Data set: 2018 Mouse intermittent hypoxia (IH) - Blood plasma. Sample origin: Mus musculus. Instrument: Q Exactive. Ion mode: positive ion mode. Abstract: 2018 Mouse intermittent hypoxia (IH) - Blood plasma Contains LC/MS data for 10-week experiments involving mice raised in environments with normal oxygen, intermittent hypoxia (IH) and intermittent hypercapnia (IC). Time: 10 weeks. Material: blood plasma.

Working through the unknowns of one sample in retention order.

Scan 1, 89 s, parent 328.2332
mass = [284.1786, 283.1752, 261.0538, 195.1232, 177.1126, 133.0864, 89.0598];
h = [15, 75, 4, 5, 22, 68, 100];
ann = ["", "C12H27O7+ (C2H7N lost)", "", "C8H19O5+ (C6H15NO2 lost)", "C8H17O4+ (C6H17NO3 lost)", "C6H13O3+ (C8H21NO4 lost)", "C4H9O2+"]
Tentatively CCOCCOCCOCCOCCOCCOCCO (C14H30O7, [M+NH4]+). Confidence 0.62.
Chance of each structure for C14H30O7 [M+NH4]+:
- 0.62 CCOCCOCCOCCOCCOCCOCCO
- 0.38 none of these

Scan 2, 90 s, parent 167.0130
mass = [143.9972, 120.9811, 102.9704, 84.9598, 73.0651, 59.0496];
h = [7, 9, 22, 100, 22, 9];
Likely inorganic or metal-containing ion. Confidence 0.80.

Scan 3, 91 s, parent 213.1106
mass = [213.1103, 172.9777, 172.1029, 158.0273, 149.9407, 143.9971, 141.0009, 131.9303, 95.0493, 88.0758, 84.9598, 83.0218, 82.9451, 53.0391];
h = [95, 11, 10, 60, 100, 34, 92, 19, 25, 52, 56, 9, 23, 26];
Tentative composition C9H18NaO4+. This ion alone may not settle the call. Much of the strong signal is not assigned to this ion.

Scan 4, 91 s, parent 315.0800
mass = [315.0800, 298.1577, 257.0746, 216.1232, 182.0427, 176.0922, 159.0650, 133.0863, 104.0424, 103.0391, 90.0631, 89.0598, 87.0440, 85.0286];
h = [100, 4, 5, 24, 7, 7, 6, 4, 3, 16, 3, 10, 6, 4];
ann = ["precursor", "", "C8H14N2NaO6+ (C2H2O2 lost)", "", "C6H9NNaO4+ (C4H7NO4 lost)", "C7H14NO4+ (C3H2NNaO4 lost)", "C7H11O4+ (C3H5N2NaO4 lost)", "C6H13O3+ (C4H3N2NaO5 lost)", "", "C4H7O3+", "", "C4H9O2+", "C4H7O2+", "C4H5O2+"]
Composition C10H16N2NaO8+; not identified further. Confidence 0.98.

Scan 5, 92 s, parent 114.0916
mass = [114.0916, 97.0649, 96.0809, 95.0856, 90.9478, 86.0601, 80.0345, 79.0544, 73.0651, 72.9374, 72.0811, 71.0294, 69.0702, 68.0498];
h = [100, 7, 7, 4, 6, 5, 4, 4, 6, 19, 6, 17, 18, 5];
ann = ["precursor", "C6H9O+ (NH3 lost)", "C6H10N+ (H2O lost)", "", "", "C4H8NO+ (C2H4 lost)", "", "C6H7+ (H2O + NH3 lost)", "C4H9O+ (C2H3N lost)", "", "C4H10N+ (C2H2O lost)", "", "C5H9+ (CH3NO lost)", "C4H6N+ (C2H6O lost)"]
Composition C6H12NO+; not identified further. Confidence 1.00.
Chance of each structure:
- 0.24 Caprolactam, OC1=NCCCCC1 as [M+H]+
- 0.10 Aminocaproic acid, NCCCCCC(=O)O as [M+H-H2O]+
- 0.66 none of these

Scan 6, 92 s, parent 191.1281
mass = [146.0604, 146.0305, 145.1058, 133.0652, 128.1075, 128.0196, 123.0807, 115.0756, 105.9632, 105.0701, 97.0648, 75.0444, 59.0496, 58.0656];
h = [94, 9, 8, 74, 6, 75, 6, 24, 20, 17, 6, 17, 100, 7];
Ion C9H19O4+, likely [M+H]+ of C9H18O4; structure open. Much of the strong signal is not assigned to this ion.

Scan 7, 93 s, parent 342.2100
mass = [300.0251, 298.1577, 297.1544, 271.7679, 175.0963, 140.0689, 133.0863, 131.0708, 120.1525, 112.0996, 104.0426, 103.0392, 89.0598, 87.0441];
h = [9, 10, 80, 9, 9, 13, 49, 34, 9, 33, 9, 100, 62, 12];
Small ions: 133.0863 C6H13O3+, 131.0708 C6H11O3+, 103.0392 C4H7O3+, 89.0598 C4H9O2+, 87.0441 C4H7O2+. Possible markers: 133.0863 (polyethylene glycol unit), 89.0598 (polyethylene glycol unit).

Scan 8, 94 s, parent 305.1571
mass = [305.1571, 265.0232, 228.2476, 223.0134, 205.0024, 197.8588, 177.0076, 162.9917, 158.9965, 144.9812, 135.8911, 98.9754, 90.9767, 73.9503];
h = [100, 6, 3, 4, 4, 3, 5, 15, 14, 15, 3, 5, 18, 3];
Tentative composition C12H26NaO7+. This ion alone may not settle the call.

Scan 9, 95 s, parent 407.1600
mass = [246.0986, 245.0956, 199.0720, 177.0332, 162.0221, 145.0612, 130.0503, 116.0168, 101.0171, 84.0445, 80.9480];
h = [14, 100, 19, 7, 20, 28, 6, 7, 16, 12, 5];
ann = ["", "C10H17N2O3S+ (C5H10N2O4 lost)", "C8H11N2O4+", "", "C5H8NO3S+", "C5H9N2O3+", "C5H8NO3+", "C4H6NOS+", "C3H5N2S+", "C4H6NO+", ""]
Tentative composition C15H27N4O7S+. Confidence 0.53.

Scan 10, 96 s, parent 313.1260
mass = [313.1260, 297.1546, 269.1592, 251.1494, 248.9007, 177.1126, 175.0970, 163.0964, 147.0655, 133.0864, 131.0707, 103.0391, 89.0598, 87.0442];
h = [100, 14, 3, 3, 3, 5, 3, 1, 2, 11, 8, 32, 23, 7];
Likely magnesium adduct ion: MgC15H22O4Na+. Confidence 0.57.

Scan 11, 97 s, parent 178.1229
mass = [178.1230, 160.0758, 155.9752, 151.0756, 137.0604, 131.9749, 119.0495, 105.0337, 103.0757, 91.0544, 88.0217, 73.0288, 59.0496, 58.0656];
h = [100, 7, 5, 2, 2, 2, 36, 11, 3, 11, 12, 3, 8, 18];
ann = ["precursor", "", "", "", "", "", "C8H7O+ (C3H9N lost)", "C7H5O+ (C4H11N lost)", "", "C7H7+ (C4H9NO lost)", "", "", "C3H7O+ (C8H9N lost)", "C3H8N+ (C8H8O lost)"]
Tentatively trimethyl(phenacyl)azanium, C[N+](C)(C)CC(=O)c1ccccc1 (C11H16NO, [M]+). Confidence 0.53.
Chance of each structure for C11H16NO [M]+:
- 0.53 trimethyl(phenacyl)azanium, C[N+](C)(C)CC(=O)c1ccccc1
- 0.47 none of these

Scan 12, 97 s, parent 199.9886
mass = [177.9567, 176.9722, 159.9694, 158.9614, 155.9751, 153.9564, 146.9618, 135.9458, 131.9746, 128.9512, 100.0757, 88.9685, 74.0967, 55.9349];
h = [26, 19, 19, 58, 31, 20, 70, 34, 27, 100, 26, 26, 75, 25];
Likely inorganic or metal-containing ion. Confidence 0.80.

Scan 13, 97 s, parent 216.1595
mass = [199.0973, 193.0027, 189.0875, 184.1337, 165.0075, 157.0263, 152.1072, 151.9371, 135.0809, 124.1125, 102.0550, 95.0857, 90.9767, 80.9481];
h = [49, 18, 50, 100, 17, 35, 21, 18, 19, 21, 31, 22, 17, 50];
Ion C11H22NO3+, likely [M+H]+ of C11H21NO3; structure open. Much of the strong signal is not assigned to this ion.

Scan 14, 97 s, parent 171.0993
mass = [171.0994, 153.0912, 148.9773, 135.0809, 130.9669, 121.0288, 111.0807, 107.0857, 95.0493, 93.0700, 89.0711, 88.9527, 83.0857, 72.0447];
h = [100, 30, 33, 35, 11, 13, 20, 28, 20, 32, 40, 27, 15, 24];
Composition C7H16NaO3+; not identified further. This ion alone may not settle the call.

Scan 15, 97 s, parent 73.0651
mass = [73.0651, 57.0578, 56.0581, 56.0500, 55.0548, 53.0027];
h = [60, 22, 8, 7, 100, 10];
ann = ["precursor", "", "", "", "C4H7+ (H2O lost)", ""]
Ion C4H9O+, likely [M+H]+ of C4H8O; structure open. Confidence 0.93.
Chance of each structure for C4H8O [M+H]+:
- 0.34 Tetrahydrofuran, C1CCOC1
- 0.08 Butanone, CCC(C)=O
- 0.06 2-methylpropanal, CC(C)C=O
- 0.03 Cyclobutanol, OC1CCC1
- 0.49 none of these

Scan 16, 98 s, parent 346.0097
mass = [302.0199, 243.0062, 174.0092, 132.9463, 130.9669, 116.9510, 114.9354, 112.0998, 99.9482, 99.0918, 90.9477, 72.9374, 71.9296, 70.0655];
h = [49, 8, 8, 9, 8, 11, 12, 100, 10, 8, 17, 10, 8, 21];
Likely iron adduct ion: FeC10H14N2O8+. Confidence 0.67.

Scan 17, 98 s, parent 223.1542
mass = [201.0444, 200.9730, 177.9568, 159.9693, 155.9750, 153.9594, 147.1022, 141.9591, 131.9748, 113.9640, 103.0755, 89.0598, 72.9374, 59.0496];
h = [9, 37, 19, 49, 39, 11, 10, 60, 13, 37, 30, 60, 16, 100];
Ion C10H23O5+, likely [M+H]+ of C10H22O5; structure open. Much of the strong signal is not assigned to this ion.

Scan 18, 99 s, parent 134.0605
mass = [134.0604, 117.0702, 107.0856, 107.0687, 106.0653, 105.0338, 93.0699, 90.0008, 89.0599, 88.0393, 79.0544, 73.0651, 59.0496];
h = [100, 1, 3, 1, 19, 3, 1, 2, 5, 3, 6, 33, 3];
Ion C8H8NO+, likely [M+H]+ of C8H7NO; structure open.

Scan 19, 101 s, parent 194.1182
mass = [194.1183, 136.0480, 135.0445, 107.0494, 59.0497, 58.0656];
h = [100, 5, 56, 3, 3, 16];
ann = ["precursor", "", "C8H7O2+ (C3H9N lost)", "C7H7O+ (C4H9NO lost)", "C3H7O+ (C8H9NO lost)", "C3H8N+ (C8H8O2 lost)"]
Ion C11H16NO2+, likely [M]+ of C11H16NO2; structure open. Confidence 0.86.
Chance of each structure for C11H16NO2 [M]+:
- 0.55 (4-carboxyphenyl)methyl-trimethylazanium, C[N+](C)(C)Cc1ccc(C(=O)O)cc1
- 0.06 (3-carboxyphenyl)methyl-trimethylazanium, C[N+](C)(C)Cc1cccc(C(=O)O)c1
- 0.39 none of these

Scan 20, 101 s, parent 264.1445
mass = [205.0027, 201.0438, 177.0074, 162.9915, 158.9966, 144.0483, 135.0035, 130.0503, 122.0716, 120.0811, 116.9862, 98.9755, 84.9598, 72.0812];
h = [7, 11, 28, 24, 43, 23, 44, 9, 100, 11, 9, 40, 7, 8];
Tentative composition C11H22NO6+. This spectrum alone may not be enough to confirm it. Much of the strong signal is not assigned to this ion.

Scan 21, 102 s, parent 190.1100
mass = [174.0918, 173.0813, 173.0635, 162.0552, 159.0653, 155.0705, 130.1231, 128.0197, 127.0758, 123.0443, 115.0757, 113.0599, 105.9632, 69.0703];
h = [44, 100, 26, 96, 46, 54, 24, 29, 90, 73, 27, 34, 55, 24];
Small ions: 69.0703 C5H9+.

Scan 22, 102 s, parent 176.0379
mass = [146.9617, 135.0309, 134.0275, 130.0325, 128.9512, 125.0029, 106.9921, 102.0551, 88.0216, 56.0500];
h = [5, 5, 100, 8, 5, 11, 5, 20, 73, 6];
ann = ["", "", "C4H8NO2S+ (C2H2O lost)", "C5H8NOS+ (CH2O2 lost)", "", "", "", "C4H8NO2+ (C2H2OS lost)", "C3H6NS+ (C3H4O3 lost)", "C3H6N+ (C3H4O3S lost)"]
Likely CC(=O)N1CSCC1C(=O)O (C6H9NO3S, [M+H]+). Confidence 0.73.
Chance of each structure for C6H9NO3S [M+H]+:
- 0.73 CC(=O)N1CSCC1C(=O)O
- 0.27 none of these

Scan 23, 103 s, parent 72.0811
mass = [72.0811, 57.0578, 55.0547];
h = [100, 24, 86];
ann = ["precursor", "", "C4H7+ (NH3 lost)"]
Tentative composition C4H10N+. Confidence 0.87.

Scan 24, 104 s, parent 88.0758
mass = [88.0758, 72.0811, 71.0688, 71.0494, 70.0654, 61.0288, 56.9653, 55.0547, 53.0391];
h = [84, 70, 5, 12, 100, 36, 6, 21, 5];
Ion C4H10NO+, likely [M+H]+ of C4H9NO; structure open.

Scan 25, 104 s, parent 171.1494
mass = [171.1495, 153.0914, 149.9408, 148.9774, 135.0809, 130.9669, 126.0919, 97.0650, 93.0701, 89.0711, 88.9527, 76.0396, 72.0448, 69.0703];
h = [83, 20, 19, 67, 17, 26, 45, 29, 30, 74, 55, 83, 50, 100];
Ion C9H19N2O+, likely [M+H]+ of C9H18N2O; structure open.

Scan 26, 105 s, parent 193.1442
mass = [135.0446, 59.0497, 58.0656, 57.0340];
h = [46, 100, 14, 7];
ann = ["", "C3H7O+ (C6H14O3 lost)", "", "C3H5O+ (C6H16O3 lost)"]
Ion C9H21O4+, likely [M+H]+ of C9H20O4; structure open. Confidence 0.76.
Chance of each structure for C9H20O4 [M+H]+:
- 0.11 2-[2-(2-hydroxypropoxy)propoxy]propan-1-ol, CC(O)COC(C)COC(C)CO
- 0.04 2-[2-(3-hydroxypropoxy)propoxy]propan-1-ol, CC(CO)OCC(C)OCCCO
- 0.85 none of these

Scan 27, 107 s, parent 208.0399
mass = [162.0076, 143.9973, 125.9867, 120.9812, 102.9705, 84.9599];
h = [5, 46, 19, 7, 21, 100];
Likely calcium adduct ion: CaC7H10N3O2+. Confidence 0.80.

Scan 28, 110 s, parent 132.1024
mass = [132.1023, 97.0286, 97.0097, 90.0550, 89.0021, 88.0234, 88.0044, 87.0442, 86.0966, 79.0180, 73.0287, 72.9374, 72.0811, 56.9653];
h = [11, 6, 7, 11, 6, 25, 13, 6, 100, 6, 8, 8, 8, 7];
ann = ["precursor", "", "", "C3H8NO2+ (C3H6 lost)", "", "", "", "C4H7O2+ (C2H7N lost)", "C5H12N+ (CH2O2 lost)", "", "C3H5O2+ (C3H9N lost)", "", "C4H10N+ (C2H4O2 lost)", ""]
[M+H]+ of C6H13NO2; a weak lead is Leucine, CC(C)CC(N)C(=O)O or something close to it. Confidence 0.64.
Chance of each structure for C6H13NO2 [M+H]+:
- 0.64 Leucine, CC(C)CC(N)C(=O)O
- 0.08 Isoleucine, CCC(C)C(N)C(=O)O
- 0.28 none of these

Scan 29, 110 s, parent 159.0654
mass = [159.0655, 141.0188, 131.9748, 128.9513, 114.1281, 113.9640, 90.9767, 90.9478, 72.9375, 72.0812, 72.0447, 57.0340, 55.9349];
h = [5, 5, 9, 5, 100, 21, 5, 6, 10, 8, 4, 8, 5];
Composition C7H11O4+; not identified further. Possibly formed in the source. Much of the strong signal is not assigned to this ion.
